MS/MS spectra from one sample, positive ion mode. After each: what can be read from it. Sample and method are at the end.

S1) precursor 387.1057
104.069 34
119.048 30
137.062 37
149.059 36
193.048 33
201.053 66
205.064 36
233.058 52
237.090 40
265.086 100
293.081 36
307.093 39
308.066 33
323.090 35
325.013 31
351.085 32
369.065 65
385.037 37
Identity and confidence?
Tentatively DCA-CC, COc1cc(C2Oc3c(OC)cc(C=CC(=O)O)cc3C2C(=O)O)ccc1O or a related isomer (C20H18O8, [M+H]+). A better scan would help confirm this. Observed at 4.2 min.
Candidates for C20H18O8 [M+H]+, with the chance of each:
0.21 DCA-CC, COc1cc(C2Oc3c(OC)cc(C=CC(=O)O)cc3C2C(=O)O)ccc1O
0.16 COc1cc(C=C(C(=O)O)C(=Cc2ccc(O)c(OC)c2)C(=O)O)ccc1O
0.04 COc1cc(C=C2C(=O)OC(c3ccc(O)c(OC)c3)C2C(=O)O)ccc1O
0.04 COc1cc(C=C(C(=O)O)c2c(C=CC(=O)O)ccc(OC)c2O)ccc1O
0.55 not listed

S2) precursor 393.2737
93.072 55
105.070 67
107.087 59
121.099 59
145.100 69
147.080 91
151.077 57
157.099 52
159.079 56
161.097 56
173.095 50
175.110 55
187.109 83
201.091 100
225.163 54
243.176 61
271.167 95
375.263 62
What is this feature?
Ion formula probably C22H37N2O4+. A better scan would help confirm this. Observed at 4.5 min.

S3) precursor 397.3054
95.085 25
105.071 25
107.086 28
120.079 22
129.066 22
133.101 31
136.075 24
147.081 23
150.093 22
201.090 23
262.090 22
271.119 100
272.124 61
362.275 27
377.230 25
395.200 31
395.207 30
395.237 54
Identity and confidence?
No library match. Formula: undetermined. Low-mass fragments fit 133.101 C10H13+, 107.086 C8H11+, 105.071 C8H9+. Observed at 4.6 min.

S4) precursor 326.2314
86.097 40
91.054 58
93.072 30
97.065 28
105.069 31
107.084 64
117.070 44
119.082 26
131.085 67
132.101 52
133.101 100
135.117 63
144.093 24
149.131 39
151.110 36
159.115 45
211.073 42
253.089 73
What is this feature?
Ion formula probably C18H32NO4+. Observed at 4.8 min.

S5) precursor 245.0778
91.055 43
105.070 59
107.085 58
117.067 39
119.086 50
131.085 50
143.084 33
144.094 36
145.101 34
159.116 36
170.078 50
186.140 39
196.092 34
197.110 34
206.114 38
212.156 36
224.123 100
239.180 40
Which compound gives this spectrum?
Ion formula probably C12H14NaO4+. A better scan would help confirm this. Some main peaks are unassigned, so the spectrum may be mixed. Observed at 5.2 min.

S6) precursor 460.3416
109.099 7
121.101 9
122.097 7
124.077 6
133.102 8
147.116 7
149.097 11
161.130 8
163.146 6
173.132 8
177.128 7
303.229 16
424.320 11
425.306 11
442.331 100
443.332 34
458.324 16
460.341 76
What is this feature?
Ion formula probably C28H46NO4+. Observed at 6.2 min.

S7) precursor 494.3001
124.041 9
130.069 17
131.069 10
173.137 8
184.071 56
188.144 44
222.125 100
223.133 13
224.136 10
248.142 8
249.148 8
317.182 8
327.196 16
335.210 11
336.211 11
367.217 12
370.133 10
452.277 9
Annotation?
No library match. Formula: undetermined. Observed at 6.4 min.

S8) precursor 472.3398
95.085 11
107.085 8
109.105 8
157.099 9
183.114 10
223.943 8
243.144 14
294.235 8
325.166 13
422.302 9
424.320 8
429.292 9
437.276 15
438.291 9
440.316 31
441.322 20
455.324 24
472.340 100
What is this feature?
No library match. Formula: undetermined. Observed at 7.1 min.

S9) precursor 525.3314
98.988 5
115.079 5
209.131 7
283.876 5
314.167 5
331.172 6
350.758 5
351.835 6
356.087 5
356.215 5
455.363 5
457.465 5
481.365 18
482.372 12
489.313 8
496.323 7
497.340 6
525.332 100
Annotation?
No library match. Formula: undetermined. Precursor loses 2 H2O to 489.313. Observed at 7.3 min.

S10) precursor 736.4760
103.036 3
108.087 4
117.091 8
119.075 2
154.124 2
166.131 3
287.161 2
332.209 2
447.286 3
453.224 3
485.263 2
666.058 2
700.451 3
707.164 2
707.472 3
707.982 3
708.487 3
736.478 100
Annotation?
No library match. Formula: undetermined. Precursor loses 2 H2O to 700.451. Low-mass fragments fit 154.124 C9H16NO+. Observed at 8.2 min.

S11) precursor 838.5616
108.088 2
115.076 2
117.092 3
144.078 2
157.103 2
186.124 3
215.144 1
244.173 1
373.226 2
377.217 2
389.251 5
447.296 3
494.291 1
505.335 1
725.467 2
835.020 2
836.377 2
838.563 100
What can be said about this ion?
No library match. Formula: undetermined. Low-mass fragments fit 117.092 C6H13O2+, 115.076 C6H11O2+. Observed at 8.9 min.

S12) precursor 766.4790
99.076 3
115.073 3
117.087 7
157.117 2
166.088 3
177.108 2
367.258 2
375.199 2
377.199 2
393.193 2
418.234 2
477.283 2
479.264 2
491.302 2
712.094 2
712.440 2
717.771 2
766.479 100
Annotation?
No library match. Formula: undetermined. Observed at 9.5 min.

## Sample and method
Source: Mus musculus
Acquired on: maXis
Study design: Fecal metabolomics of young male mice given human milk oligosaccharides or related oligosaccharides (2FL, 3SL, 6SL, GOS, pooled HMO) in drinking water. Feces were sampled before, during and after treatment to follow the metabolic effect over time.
Sample: treatment: 6SL in drinking water; time: day of treatment: d4; material: feces; treatment stage: Treatment; method: C18 reverse phase, positive ESI LC-MS/MS
Keywords: Metabolomics
